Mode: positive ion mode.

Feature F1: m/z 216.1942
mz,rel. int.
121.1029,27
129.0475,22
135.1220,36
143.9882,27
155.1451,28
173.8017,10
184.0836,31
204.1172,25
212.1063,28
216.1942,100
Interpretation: Composition C12H26NO2+; not identified further. This scan alone may not settle the call. Some main peaks are unassigned, so the spectrum may be mixed. Elutes at 4.7 min.

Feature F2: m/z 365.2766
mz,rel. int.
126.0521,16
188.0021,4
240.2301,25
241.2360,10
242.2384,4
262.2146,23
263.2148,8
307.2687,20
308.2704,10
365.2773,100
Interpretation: Tentative composition C19H38N2NaO3+. This scan alone may not settle the call. Elutes at 4.8 min.

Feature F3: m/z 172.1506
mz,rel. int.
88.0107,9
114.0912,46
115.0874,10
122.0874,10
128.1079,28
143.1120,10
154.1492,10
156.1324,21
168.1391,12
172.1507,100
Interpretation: No confident formula. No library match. Elutes at 4.8 min.

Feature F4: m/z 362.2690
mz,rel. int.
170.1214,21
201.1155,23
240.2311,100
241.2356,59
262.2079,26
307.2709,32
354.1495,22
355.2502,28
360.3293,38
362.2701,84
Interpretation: Tentative composition C22H36NO3+. Some main peaks are unassigned, so the spectrum may be mixed. Elutes at 4.9 min.

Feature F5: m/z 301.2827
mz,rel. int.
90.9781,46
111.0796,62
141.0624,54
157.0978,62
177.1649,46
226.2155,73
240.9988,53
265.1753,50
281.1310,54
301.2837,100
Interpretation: Tentative composition C17H37N2O2+. This scan alone may not settle the call. Some main peaks are unassigned, so the spectrum may be mixed. Elutes at 5.0 min.

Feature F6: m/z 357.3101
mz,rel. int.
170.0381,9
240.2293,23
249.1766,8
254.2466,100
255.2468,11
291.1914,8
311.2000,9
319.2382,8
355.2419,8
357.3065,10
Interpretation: Tentative composition C20H41N2O3+. Elutes at 5.1 min.
Peak formulas, by exact mass: 357.3065 C20H41N2O3+ (precursor); 254.2466 C16H32NO+

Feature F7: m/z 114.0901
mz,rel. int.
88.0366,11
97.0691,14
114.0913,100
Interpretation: Composition C6H12NO+; not identified further. This scan alone may not settle the call. Elutes at 5.1 min.

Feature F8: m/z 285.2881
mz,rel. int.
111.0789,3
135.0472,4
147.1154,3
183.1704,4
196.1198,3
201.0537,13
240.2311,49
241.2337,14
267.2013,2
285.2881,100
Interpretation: Tentative composition C17H37N2O+. This scan alone may not settle the call. Elutes at 5.1 min.
Peak formulas, by exact mass: 285.2881 C17H37N2O+ (precursor); 240.2311 C15H30NO+ loss of C2H7N; 147.1154 C11H15+; 111.0789 C7H11O+
Ranked candidates for C17H36N2O [M+H]+: N-[3-(Dimethylamino)propyl]dodecanamide, CCCCCCCCCCCC(=O)NCCCN(C)C: 0.11; N-[2-(dimethylamino)ethyl]tridecanamide, CCCCCCCCCCCCC(=O)NCCN(C)C: 0.04; none of these: 0.85

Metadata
Organism or sample type: Homo sapiens
Mass spectrometer: maXis
Preparation in this study: Moist swabs (50% ethanol) extracted in ethanol-water 1:1; reverse phase C18 LC, positive electrospray on a maXis Impact HD QTOF; amitriptyline as internal standard.
Sample metadata: material: skin swab, palm; extract: ethanol-water (1:1); method: C18 reverse phase, ESI positive, maXis Impact HD; clinical group: healthy
Project: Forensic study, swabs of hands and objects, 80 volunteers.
